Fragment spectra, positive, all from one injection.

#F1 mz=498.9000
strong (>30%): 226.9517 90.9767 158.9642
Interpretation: Probably not a sample metabolite as such: salt cluster ion, C7H3O10F6Na6+. It comes off at 7.6 min.

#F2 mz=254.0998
strong (>30%): 172.0969 [C8H14NO3+] 87.0441 [C4H7O2+]
medium (5-30%): 254.0997 [precursor] 186.1125 [C9H16NO3+] 101.0597 [C5H9O2+] 194.0789 [C8H13NNaO3+]
weak (<5%): 86.0601 [C4H8NO+] 158.0811
Interpretation: [M+Na]+ of C10H17NO5; best candidate, uncertain: 2-[acetyl(2-acetyloxyethyl)amino]ethyl acetate, CC(=O)OCCN(CCOC(C)=O)C(C)=O. Class: Carboxylic acids and derivatives. It comes off at 7.8 min.
Candidates for C10H17NO5 [M+Na]+, with the chance of each: 2-[acetyl(2-acetyloxyethyl)amino]ethyl acetate, CC(=O)OCCN(CCOC(C)=O)C(C)=O (65%) | not listed (35%)

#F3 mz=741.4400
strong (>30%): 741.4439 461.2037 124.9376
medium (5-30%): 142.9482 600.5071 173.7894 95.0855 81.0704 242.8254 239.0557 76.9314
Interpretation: Small ions: 95.0855 C7H11+, 81.0704 C6H9+. It comes off at 7.5 min.

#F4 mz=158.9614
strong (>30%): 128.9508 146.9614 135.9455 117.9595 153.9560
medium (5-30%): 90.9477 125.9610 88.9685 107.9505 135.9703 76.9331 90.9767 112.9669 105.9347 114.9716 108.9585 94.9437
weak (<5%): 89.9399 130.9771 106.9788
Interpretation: Likely inorganic or metal-containing ion. It comes off at 7.8 min.

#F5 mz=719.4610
strong (>30%): 621.4854 [C39H66NaO4+] 120.9659 599.5089
medium (5-30%): 81.0701 [C6H9+] 719.4570 [precursor] 95.0854 [C7H11+] 226.9508 643.2449 380.7652
weak (<5%): 610.7437 683.7593 93.0701 [C7H9+] 609.4354 472.7025 459.8257 107.0857 [C8H11+] 91.9287 182.8179
Interpretation: Likely the lipid PA 36:4 (C39H69O8P, [M+Na]+). This ion alone may not settle the call. It comes off at 7.5 min.

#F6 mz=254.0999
strong (>30%): 172.0969 [C8H14NO3+] 87.0441 [C4H7O2+]
medium (5-30%): 254.0995 [precursor] 194.0791 [C8H13NNaO3+]
weak (<5%): 186.1125 86.0603 101.0597
Interpretation: [M+Na]+ of C10H17NO5; best candidate, uncertain: 2-[acetyl(2-acetyloxyethyl)amino]ethyl acetate, CC(=O)OCCN(CCOC(C)=O)C(C)=O. Class: Carboxylic acids and derivatives. It comes off at 7.5 min.
Candidates for C10H17NO5 [M+Na]+, with the chance of each: 2-[acetyl(2-acetyloxyethyl)amino]ethyl acetate, CC(=O)OCCN(CCOC(C)=O)C(C)=O (65%) | not listed (35%)

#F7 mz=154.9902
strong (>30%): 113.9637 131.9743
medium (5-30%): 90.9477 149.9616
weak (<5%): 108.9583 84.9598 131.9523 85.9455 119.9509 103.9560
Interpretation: Likely inorganic or metal-containing ion. It comes off at 7.9 min.

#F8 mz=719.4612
strong (>30%): 621.4851 [C39H66NaO4+]
medium (5-30%): 120.9663 599.5007 [C37H68NaO4+] 81.0701 [C6H9+] 719.4568 [precursor] 95.0855 [C7H11+] 226.9519 109.1016 [C8H13+] 158.9640 121.1011 [C9H13+] 107.0855 [C8H11+]
weak (<5%): 260.3268 311.2133 631.7481 570.6737 93.0705 [C7H9+] 148.1137 107.8779
Interpretation: Best ion formula, uncertain: C39H69NaO8P+. It comes off at 7.6 min.

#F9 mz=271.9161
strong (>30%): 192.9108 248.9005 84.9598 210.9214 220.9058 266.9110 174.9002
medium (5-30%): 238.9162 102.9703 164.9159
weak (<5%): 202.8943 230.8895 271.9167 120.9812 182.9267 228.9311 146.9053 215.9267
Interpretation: Likely inorganic or metal-containing ion. It comes off at 7.8 min.

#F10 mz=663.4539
strong (>30%): 495.2659 [C30H40O4P+] 439.2035 [C26H32O4P+] 551.3286 [C34H48O4P+] 383.1409 [C22H24O4P+] 327.0778 [C18H16O4P+] 607.3916 [C38H56O4P+]
medium (5-30%): 663.4515 [precursor]
Interpretation: Likely Tris(2,4-di-tert-butylphenyl)phosphate, CC(C)(C)c1ccc(OP(=O)(Oc2ccc(C(C)(C)C)cc2C(C)(C)C)Oc2ccc(C(C)(C)C)cc2C(C)(C)C)c(C(C)(C)C)c1 or a close isomer (C42H63O4P, [M+H]+). Class: Organic phosphoric acids and derivatives. It comes off at 7.5 min.
Candidates for C42H63O4P [M+H]+, with the chance of each: Tris(2,4-di-tert-butylphenyl)phosphate, CC(C)(C)c1ccc(OP(=O)(Oc2ccc(C(C)(C)C)cc2C(C)(C)C)Oc2ccc(C(C)(C)C)cc2C(C)(C)C)c(C(C)(C)C)c1 (38%) | tris(3,5-ditert-butylphenyl) phosphate, CC(C)(C)c1cc(OP(=O)(Oc2cc(C(C)(C)C)cc(C(C)(C)C)c2)Oc2cc(C(C)(C)C)cc(C(C)(C)C)c2)cc(C(C)(C)C)c1 (4%) | not listed (58%)

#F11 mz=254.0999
strong (>30%): 172.0969 [C8H14NO3+] 87.0441 [C4H7O2+]
medium (5-30%): 254.0994 [precursor] 194.0789 [C8H13NNaO3+]
weak (<5%): 186.1128 101.0598 86.0602
Interpretation: [M+Na]+ of C10H17NO5; best candidate, uncertain: 2-[acetyl(2-acetyloxyethyl)amino]ethyl acetate, CC(=O)OCCN(CCOC(C)=O)C(C)=O. Class: Carboxylic acids and derivatives. It comes off at 7.7 min.
Candidates for C10H17NO5 [M+Na]+, with the chance of each: 2-[acetyl(2-acetyloxyethyl)amino]ethyl acetate, CC(=O)OCCN(CCOC(C)=O)C(C)=O (65%) | not listed (35%)

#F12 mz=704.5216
strong (>30%): 575.5035 [C37H67O4+]
medium (5-30%): 95.0856 [C7H11+] 81.0701 [C6H9+] 109.1011 [C8H13+] 83.0858 [C6H11+] 169.0257 [C4H10O5P+] 704.5204 [precursor] 85.1013 [C6H13+]
weak (<5%): 123.1167 [C9H15+] 240.2945 152.8314
Interpretation: Tentatively CCCCCC=CCC=CCCCCCCCC(=O)OC(COC(=O)CCCCCCCCCCCCCCC)COP(=O)(O)OC or a related isomer (C38H71O8P, [M+NH4]+). Class: Glycerophospholipids. It comes off at 7.5 min.
Candidates for C38H71O8P [M+NH4]+, with the chance of each: CCCCCC=CCC=CCCCCCCCC(=O)OC(COC(=O)CCCCCCCCCCCCCCC)COP(=O)(O)OC (54%) | CCCCCC=CCC=CCCCCCCCC(=O)OCC(COP(=O)(O)OC)OC(=O)CCCCCCCCCCCCCCC (in silico) (4%) | CCCCCC=CCCCCCCCC(=O)OCC(COP(=O)(O)OC)OC(=O)CCCCCCCC=CCCCCCCCCC (3%) | not listed (39%)

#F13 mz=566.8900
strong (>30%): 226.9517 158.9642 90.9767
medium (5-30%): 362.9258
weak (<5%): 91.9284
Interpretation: Likely inorganic or metal-containing ion. It comes off at 7.6 min.

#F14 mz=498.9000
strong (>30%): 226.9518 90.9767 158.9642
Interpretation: Probably not a sample metabolite as such: salt cluster ion, C7H3O10F6Na6+. It comes off at 7.5 min.

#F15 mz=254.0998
strong (>30%): 172.0970 [C8H14NO3+] 87.0442 [C4H7O2+]
medium (5-30%): 254.0999 [precursor] 194.0788 [C8H13NNaO3+]
weak (<5%): 186.1125 [C9H16NO3+] 86.0603 101.0598
Interpretation: [M+Na]+ of C10H17NO5; best candidate, uncertain: 2-[acetyl(2-acetyloxyethyl)amino]ethyl acetate, CC(=O)OCCN(CCOC(C)=O)C(C)=O. Class: Carboxylic acids and derivatives. It comes off at 7.5 min.
Candidates for C10H17NO5 [M+Na]+, with the chance of each: 2-[acetyl(2-acetyloxyethyl)amino]ethyl acetate, CC(=O)OCCN(CCOC(C)=O)C(C)=O (65%) | not listed (35%)

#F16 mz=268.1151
strong (>30%): 186.1125 [C9H16NO3+] 172.0969 [C8H14NO3+] 101.0598 [C5H9O2+] 87.0441 [C4H7O2+] 90.9767
medium (5-30%): 268.1154 [precursor] 158.9646 194.0791 [C8H13NNaO3+] 208.0943 [C9H15NNaO3+]
Interpretation: Ion C11H19NNaO5+, likely [M+Na]+ of C11H19NO5; structure open. Class: Carboxylic acids and derivatives. This ion alone may not settle the call. It comes off at 7.5 min.

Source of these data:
Species: Zea mays
Acquired on: Q-Exactive
Preparation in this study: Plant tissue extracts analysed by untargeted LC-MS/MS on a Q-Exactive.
Material: seed
Time: time point T4
Treatment: uninoculated control
Data set: Corn Time Laps II
MassIVE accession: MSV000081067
